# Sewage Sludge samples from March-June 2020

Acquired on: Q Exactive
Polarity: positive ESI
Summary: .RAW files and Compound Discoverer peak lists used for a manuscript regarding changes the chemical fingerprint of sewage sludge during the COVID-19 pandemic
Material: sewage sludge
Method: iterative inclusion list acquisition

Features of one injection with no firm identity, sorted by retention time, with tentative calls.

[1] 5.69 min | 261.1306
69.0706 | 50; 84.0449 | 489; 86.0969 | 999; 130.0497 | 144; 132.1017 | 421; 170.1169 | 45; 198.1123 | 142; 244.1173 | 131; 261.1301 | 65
No confident formula. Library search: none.

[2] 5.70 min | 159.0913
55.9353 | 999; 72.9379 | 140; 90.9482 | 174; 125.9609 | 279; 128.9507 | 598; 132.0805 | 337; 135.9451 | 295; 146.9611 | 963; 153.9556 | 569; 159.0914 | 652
Reads as inorganic or metal-containing ion. Confidence 0.80.

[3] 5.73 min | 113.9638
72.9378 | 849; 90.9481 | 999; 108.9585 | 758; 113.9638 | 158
Probably not a sample metabolite as such: iron adduct ion, FeC2H4NO+. Confidence 0.97.

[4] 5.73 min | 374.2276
69.0706 | 33; 86.0970 | 999 (C5H12N+); 137.9739 | 32; 148.0601 | 44 (C5H10NO4+); 199.1804 | 246 (C11H23N2O+); 227.1757 | 148 (C12H23N2O2+); 261.1438 | 58; 374.2276 | 30 (C17H32N3O6+ (precursor))
Tentatively Ile-Ile-Glu, CCC(C)C(N)C(=O)NC(C(=O)NC(CCC(=O)O)C(=O)O)C(C)CC or a related isomer (C17H31N3O6, [M+H]+). Confidence 0.51.
Structure candidates for C17H31N3O6 [M+H]+, most likely first: Ile-Ile-Glu, CCC(C)C(N)C(=O)NC(C(=O)NC(CCC(=O)O)C(=O)O)C(C)CC, p=0.16; Leu-Leu-Glu, CC(C)CC(N)C(=O)NC(CC(C)C)C(=O)NC(CCC(=O)O)C(=O)O, p=0.10; Ile-Leu-Glu, CCC(C)C(N)C(=O)NC(CC(C)C)C(=O)NC(CCC(=O)O)C(=O)O, p=0.07; Leu-Ile-Glu, CCC(C)C(NC(=O)C(N)CC(C)C)C(=O)NC(CCC(=O)O)C(=O)O, p=0.05; none of these, p=0.62

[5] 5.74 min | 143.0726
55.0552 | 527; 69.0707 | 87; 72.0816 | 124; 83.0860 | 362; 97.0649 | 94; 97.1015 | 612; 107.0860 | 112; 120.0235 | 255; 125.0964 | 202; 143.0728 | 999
Low-mass fragments fit 83.0860 C6H11+. No confident formula. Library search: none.

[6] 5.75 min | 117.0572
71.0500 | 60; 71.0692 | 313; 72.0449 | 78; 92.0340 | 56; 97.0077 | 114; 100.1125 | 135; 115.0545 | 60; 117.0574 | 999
No confident formula. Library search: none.

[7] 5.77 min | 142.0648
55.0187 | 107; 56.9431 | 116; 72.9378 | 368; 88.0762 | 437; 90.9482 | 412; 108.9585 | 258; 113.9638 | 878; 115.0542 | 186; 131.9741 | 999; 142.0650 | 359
Reads as inorganic or metal-containing ion. Confidence 0.80.

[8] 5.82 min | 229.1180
70.0659 | 137 (C4H8N+); 86.0970 | 570 (C5H12N+); 116.0707 | 999 (C5H10NO2+)
Ion formula probably C10H17N2O4+. Likely class: Carboxylic acids and derivatives. Confidence 0.59.

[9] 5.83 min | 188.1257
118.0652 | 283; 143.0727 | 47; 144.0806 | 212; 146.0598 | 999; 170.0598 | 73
Ion formula probably C12H15N2+. The selected precursor is its M+1 isotope peak.

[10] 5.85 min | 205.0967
118.0652 | 82 (C8H8N+ (*c1c[nH]c2ccccc12)); 132.0807 | 50 (C9H10N+ (*Cc1c[nH]c2ccccc12)); 144.0806 | 126 (C10H10N+ (loss of CH3NO2)); 146.0598 | 625 (C9H8NO+ (loss of C2H5NO)); 159.0914 | 77 (C10H11N2+ tryptophan immonium); 170.0597 | 45 (C11H8NO+ (loss of H2O + NH3)); 188.0702 | 999 (C11H10NO2+ (loss of NH3))
[M+H]+ of C11H12N2O2, probably Tryptophan, NC(Cc1c[nH]c2ccccc12)C(=O)O. Likely class: Indoles and derivatives. Confidence 0.84.
Structure candidates for C11H12N2O2 [M+H]+, most likely first: Tryptophan, NC(Cc1c[nH]c2ccccc12)C(=O)O, p=0.84; none of these, p=0.16

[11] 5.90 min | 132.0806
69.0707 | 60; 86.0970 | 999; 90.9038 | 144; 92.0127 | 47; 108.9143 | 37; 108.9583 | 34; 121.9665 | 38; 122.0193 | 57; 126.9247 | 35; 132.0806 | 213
Composition C9H10N+; not identified further. Much of the strong signal is not assigned to this ion.

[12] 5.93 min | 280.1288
86.0972 | 72 (C5H12N+); 87.0557 | 171 (C3H7N2O+); 115.0502 | 149 (C4H7N2O2+); 120.0809 | 999 (C8H10N+); 155.9836 | 61; 166.0859 | 599 (C9H12NO2+); 177.1012 | 88; 223.1093 | 72; 231.9035 | 53
Likely Gly-Gly-Phe, NCC(=O)NCC(=O)NC(Cc1ccccc1)C(=O)O or a close isomer (C13H17N3O4, [M+H]+). Likely class: Carboxylic acids and derivatives. Confidence 0.74.
Structure candidates for C13H17N3O4 [M+H]+, most likely first: Gly-Gly-Phe, NCC(=O)NCC(=O)NC(Cc1ccccc1)C(=O)O, p=0.74; none of these, p=0.26

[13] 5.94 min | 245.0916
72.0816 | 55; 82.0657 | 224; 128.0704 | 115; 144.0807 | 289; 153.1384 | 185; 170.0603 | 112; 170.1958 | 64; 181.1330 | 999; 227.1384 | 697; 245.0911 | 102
Composition C13H13N2O3+; not identified further. This ion alone may not settle the call. Much of the strong signal is not assigned to this ion.

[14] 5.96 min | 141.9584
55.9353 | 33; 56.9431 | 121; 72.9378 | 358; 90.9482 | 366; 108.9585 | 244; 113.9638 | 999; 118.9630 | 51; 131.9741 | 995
Reads as inorganic or metal-containing ion. Confidence 0.80.

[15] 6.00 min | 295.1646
84.0450 | 159 (C4H6NO+); 86.0970 | 999 (C5H12N+); 120.0805 | 226 (C8H10N+); 136.0755 | 104 (C8H10NO+); 165.0550 | 64 (C9H9O3+); 166.0861 | 153 (C9H12NO2+); 182.0814 | 137 (C9H12NO3+); 231.1130 | 130 (C13H15N2O2+ (loss of C2H8O2)); 277.1171 | 80; 295.1654 | 102 (C15H23N2O4+ (precursor))
Tentatively H-Leu-Tyr-OH, CC(C)CC(N)C(=O)NC(Cc1ccc(O)cc1)C(=O)O or a related isomer (C15H22N2O4, [M+H]+). Likely class: Carboxylic acids and derivatives. Confidence 0.55.
Structure candidates for C15H22N2O4 [M+H]+, most likely first: H-Leu-Tyr-OH, CC(C)CC(N)C(=O)NC(Cc1ccc(O)cc1)C(=O)O, p=0.55; Ile-Tyr, CCC(C)C(N)C(=O)NC(Cc1ccc(O)cc1)C(=O)O, p=0.11; none of these, p=0.34

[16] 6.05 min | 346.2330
72.0815 | 409 (C4H10N+); 86.0970 | 999 (C5H12N+); 92.0115 | 42; 102.0551 | 85 (C4H8NO2+); 118.0863 | 85 (C5H12NO2+); 183.1129 | 114 (C9H15N2O2+); 199.1805 | 272 (C11H23N2O+); 201.1227 | 243; 227.1748 | 148; 229.1179 | 289
Tentatively Leu-Thr-Ile, CCC(C)C(NC(=O)C(NC(=O)C(N)CC(C)C)C(C)O)C(=O)O or a related isomer (C16H31N3O5, [M+H]+). Likely class: Polypeptides. Confidence 0.51.

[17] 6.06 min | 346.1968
72.0815 | 535 (C4H10N+); 86.0969 | 999 (C5H12N+); 102.0555 | 100 (C4H8NO2+); 118.0865 | 73 (C5H12NO2+); 183.1120 | 176; 199.1800 | 248; 201.1234 | 230 (C9H17N2O3+); 227.1751 | 136 (C12H23N2O2+); 229.1176 | 283; 346.1958 | 44 (C15H28N3O6+ (precursor))
C15H28N3O6+; most likely C15H27N3O6 as [M+H]+. No structure assigned. Confidence 0.95.
Structure candidates for C15H27N3O6 [M+H]+, most likely first: Val-Glu-Val, CC(C)C(N)C(=O)NC(CCC(=O)O)C(=O)NC(C(=O)O)C(C)C, p=0.28; Glu-Val-Val, CC(C)C(NC(=O)C(NC(=O)C(N)CCC(=O)O)C(C)C)C(=O)O, p=0.10; none of these, p=0.62

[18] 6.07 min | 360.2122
74.0513 | 33; 86.0970 | 999 (C5H12N+); 94.0465 | 39; 199.1803 | 202 (C11H23N2O+); 227.1750 | 128 (C12H23N2O2+); 247.1296 | 81 (C10H19N2O5+); 281.3457 | 40
C16H30N3O6+; most likely C16H29N3O6 as [M+H]+. No structure assigned. Confidence 0.98.
Structure candidates for C16H29N3O6 [M+H]+, most likely first: Ile-Ile-Asp, CCC(C)C(N)C(=O)NC(C(=O)NC(CC(=O)O)C(=O)O)C(C)CC, p=0.11; Ile-Leu-Asp, CCC(C)C(N)C(=O)NC(CC(C)C)C(=O)NC(CC(=O)O)C(=O)O, p=0.09; Leu-Ile-Asp, CCC(C)C(NC(=O)C(N)CC(C)C)C(=O)NC(CC(=O)O)C(=O)O, p=0.08; Leu-Leu-Asp, CC(C)CC(N)C(=O)NC(CC(C)C)C(=O)NC(CC(=O)O)C(=O)O, p=0.06; none of these, p=0.66

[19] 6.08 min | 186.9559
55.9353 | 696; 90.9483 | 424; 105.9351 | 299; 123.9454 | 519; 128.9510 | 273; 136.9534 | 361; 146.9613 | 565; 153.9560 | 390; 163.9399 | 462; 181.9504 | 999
Reads as inorganic or metal-containing ion. Confidence 0.80.

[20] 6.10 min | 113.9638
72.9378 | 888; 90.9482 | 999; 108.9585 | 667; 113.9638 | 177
Probably not a sample metabolite as such: iron adduct ion, FeC2H4NO+. Confidence 0.97.

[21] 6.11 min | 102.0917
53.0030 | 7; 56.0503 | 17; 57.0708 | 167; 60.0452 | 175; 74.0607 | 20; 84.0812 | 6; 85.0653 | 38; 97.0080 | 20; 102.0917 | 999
Losses from the precursor: NH3 to 85.0653, C2H4 to 74.0607, C3H6 to 60.0452, CH3NO to 57.0708. Low-mass fragments fit 85.0653 C5H9O+. No confident formula. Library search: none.

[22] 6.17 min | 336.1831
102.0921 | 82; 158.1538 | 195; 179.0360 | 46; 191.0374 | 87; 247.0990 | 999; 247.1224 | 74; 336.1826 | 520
Composition C18H27ClN3O+; not identified further. This scan alone may not settle the call.

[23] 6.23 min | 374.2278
58.9862 | 52; 86.0969 | 999 (C5H12N+); 110.8994 | 53; 199.1796 | 219; 227.1752 | 162 (C12H23N2O2+); 261.1436 | 143; 307.1855 | 63; 368.8351 | 68
C17H32N3O6+; most likely C17H31N3O6 as [M+H]+. No structure assigned. This scan alone may not settle the call. Confidence 0.93.
Structure candidates for C17H31N3O6 [M+H]+, most likely first: Ile-Ile-Glu, CCC(C)C(N)C(=O)NC(C(=O)NC(CCC(=O)O)C(=O)O)C(C)CC, p=0.06; Leu-Leu-Glu, CC(C)CC(N)C(=O)NC(CC(C)C)C(=O)NC(CCC(=O)O)C(=O)O, p=0.05; Ile-Leu-Glu, CCC(C)C(N)C(=O)NC(CC(C)C)C(=O)NC(CCC(=O)O)C(=O)O, p=0.04; none of these, p=0.85

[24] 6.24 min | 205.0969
63.0146 | 49; 64.9893 | 45; 95.0266 | 47; 118.0653 | 71 (C8H8N+ (*c1c[nH]c2ccccc12)); 144.0809 | 160 (C10H10N+ (loss of CH3NO2)); 146.0599 | 696 (C9H8NO+ (loss of C2H5NO)); 159.0913 | 81 (C10H11N2+ tryptophan immonium); 188.0702 | 999 (C11H10NO2+ (loss of NH3))
[M+H]+ of C11H12N2O2, probably Tryptophan, NC(Cc1c[nH]c2ccccc12)C(=O)O. Likely class: Indoles and derivatives. Confidence 0.83.
Structure candidates for C11H12N2O2 [M+H]+, most likely first: Tryptophan, NC(Cc1c[nH]c2ccccc12)C(=O)O, p=0.83; none of these, p=0.17

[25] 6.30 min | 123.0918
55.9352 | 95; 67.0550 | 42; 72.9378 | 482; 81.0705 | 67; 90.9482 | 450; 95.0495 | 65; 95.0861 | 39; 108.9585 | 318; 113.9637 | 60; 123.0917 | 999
Ion formula probably C7H11N2+. This spectrum alone may not be enough to confirm it. Much of the strong signal is not assigned to this ion.

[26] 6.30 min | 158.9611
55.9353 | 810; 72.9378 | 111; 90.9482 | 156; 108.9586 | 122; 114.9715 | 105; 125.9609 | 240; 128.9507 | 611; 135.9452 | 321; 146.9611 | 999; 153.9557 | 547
Reads as inorganic or metal-containing ion. Confidence 0.80.

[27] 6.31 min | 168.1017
63.9153 | 55; 112.1116 | 70 (C7H14N+ (loss of C2O2)); 122.0890 | 60; 122.0964 | 344 (C8H12N+ (loss of CH2O2)); 135.1333 | 61; 150.0910 | 428 (C9H12NO+ (loss of H2O)); 168.1015 | 999 (C9H14NO2+ (precursor))
C9H14NO2+; most likely C9H13NO2 as [M+H]+. No structure assigned. Confidence 0.89.

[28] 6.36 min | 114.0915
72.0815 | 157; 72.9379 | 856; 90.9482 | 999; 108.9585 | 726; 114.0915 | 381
Ion formula probably C6H12NO+. Much of the strong signal is not assigned to this ion.

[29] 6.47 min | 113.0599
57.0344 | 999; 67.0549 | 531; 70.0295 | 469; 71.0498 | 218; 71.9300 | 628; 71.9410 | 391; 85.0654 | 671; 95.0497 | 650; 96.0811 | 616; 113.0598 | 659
The ion at 57.0344 would be the monomer if this is a proton-bound dimer. Losses from the precursor: H2O to 95.0497, CO to 85.0654, C2H2O to 71.0498, CH2O2 to 67.0549. Low-mass fragments fit 95.0497 C6H7O+, 85.0654 C5H9O+. No confident formula. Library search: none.

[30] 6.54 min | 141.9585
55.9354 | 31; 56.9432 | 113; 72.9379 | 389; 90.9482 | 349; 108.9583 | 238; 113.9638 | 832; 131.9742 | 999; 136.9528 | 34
Reads as inorganic or metal-containing ion. Confidence 0.80.

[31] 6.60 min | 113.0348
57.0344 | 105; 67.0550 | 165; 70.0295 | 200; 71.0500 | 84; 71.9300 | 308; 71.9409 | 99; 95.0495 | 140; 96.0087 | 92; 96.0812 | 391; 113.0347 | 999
Ion formula probably C4H5N2O2+.

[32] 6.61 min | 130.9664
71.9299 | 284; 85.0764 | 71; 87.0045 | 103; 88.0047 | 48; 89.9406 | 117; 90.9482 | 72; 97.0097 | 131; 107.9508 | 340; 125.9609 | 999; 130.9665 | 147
Reads as inorganic or metal-containing ion. Confidence 0.80.

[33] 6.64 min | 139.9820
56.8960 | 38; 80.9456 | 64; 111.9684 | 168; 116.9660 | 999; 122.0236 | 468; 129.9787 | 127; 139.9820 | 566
Reads as inorganic or metal-containing ion. Confidence 0.65.

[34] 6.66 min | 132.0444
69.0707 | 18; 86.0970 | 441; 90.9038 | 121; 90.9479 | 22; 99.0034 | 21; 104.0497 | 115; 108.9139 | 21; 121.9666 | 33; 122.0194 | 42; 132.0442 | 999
Losses from the precursor: CO to 104.0497. Low-mass fragments fit 104.0497 C7H6N+. No confident formula. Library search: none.
